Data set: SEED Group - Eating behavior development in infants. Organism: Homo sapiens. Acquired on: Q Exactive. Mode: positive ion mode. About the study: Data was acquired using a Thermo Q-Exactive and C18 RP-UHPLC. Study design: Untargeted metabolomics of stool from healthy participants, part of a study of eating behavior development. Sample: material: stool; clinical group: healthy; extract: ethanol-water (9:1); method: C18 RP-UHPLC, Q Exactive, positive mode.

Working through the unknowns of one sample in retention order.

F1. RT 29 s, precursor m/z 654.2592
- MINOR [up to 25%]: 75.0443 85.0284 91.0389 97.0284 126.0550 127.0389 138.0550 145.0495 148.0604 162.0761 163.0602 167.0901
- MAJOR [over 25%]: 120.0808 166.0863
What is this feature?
Tentative formulas, best first: C27H44NO17+ 0.90. Top candidate: [M+NH4]+ of C27H40O17. Under C27H44NO17+: peaks explained: 166.0863 C9H12NO2+, 163.0602 C6H11O5+, 162.0761 C6H12NO4+, 145.0495 C6H9O4+, 127.0389 C6H7O3+, 97.0284 C5H5O2+, 91.0389 C3H7O3+, 85.0284 C4H5O2+, 75.0443 C3H7O2+. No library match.

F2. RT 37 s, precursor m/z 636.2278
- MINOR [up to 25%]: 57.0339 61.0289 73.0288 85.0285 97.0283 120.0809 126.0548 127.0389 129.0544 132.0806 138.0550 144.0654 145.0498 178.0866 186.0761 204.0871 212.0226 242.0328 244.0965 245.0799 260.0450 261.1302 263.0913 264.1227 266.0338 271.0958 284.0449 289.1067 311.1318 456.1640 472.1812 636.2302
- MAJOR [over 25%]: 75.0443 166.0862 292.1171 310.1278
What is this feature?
Fragments with one fitting formula: 145.0498 C6H9O4+, 144.0654 C6H10NO3+, 138.0550 C7H8NO2+, 132.0806 C9H10N+, 129.0544 C6H9O3+, 127.0389 C6H7O3+, 126.0548 C6H8NO2+, 120.0809 C8H10N+, 97.0283 C5H5O2+, 85.0285 C4H5O2+, 75.0443 C3H7O2+, 73.0288 C3H5O2+, 61.0289 C2H5O2+, 57.0339 C3H5O+. No formula scored well. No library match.

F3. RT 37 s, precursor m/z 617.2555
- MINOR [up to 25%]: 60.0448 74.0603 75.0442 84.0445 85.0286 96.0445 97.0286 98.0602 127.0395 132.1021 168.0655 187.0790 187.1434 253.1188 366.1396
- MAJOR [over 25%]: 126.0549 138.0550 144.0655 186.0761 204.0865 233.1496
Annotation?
Best ion formula, uncertain: C27H41N2O14+. Class: Organooxygen compounds.
Peak formulas, by exact mass: 366.1396 C14H24NO10+; 253.1188 C12H17N2O4+; 233.1496 C10H21N2O4+; 204.0865 C8H14NO5+; 187.1434 C9H19N2O2+; 186.0761 C8H12NO4+; 168.0655 C8H10NO3+; 144.0655 C6H10NO3+; 138.0550 C7H8NO2+; 132.1021 C6H14NO2+; 127.0395 C6H7O3+; 126.0549 C6H8NO2+; 98.0602 C5H8NO+; 97.0286 C5H5O2+; 96.0445 C5H6NO+; 85.0286 C4H5O2+; 84.0445 C4H6NO+; 75.0442 C3H7O2+; 74.0603 C3H8NO+; 60.0448 C2H6NO+

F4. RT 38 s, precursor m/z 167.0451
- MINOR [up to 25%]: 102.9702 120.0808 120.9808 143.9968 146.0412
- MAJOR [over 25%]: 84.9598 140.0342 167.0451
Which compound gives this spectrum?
Best ion formula, uncertain: C7H7N2O3+. This spectrum alone may not be enough to confirm it. Some main peaks are unassigned, so the spectrum may be mixed.

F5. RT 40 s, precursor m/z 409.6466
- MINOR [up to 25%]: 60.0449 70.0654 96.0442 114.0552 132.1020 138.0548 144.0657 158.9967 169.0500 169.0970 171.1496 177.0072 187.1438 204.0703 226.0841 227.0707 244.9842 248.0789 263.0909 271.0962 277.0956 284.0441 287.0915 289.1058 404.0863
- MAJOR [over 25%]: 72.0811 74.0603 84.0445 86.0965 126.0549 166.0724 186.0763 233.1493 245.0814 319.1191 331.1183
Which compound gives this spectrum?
Fragments with one fitting formula: 171.1496 C9H19N2O+, 169.0970 C8H13N2O2+, 166.0724 C6H8N5O+, 144.0657 C6H10NO3+, 138.0548 C7H8NO2+, 132.1020 C6H14NO2+, 126.0549 C6H8NO2+, 114.0552 C5H8NO2+, 96.0442 C5H6NO+, 86.0965 C5H12N+, 84.0445 C4H6NO+, 74.0603 C3H8NO+, 72.0811 C4H10N+, 70.0654 C4H8N+, 60.0449 C2H6NO+. No formula scored well. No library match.

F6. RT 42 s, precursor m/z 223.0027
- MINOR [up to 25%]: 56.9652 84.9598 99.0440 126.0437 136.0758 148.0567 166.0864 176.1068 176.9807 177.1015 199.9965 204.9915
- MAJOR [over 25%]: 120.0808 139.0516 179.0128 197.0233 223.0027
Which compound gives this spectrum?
Mass differences fit CO2 to 179.0128. No formula scored well. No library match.

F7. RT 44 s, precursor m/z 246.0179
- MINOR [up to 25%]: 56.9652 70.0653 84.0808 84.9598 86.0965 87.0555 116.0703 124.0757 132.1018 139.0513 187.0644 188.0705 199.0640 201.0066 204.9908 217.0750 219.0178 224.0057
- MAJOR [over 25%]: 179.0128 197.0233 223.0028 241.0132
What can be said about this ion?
Likely metal adduct ion.

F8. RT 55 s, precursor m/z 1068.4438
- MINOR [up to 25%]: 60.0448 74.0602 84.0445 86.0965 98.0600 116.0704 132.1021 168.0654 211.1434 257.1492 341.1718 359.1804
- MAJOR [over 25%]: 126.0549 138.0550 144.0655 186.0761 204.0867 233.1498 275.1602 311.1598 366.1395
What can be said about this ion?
Fragments with one fitting formula: 168.0654 C8H10NO3+, 144.0655 C6H10NO3+, 138.0550 C7H8NO2+, 132.1021 C6H14NO2+, 126.0549 C6H8NO2+, 116.0704 C5H10NO2+, 98.0600 C5H8NO+, 86.0965 C5H12N+, 84.0445 C4H6NO+, 74.0602 C3H8NO+, 60.0448 C2H6NO+. No formula scored well. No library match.
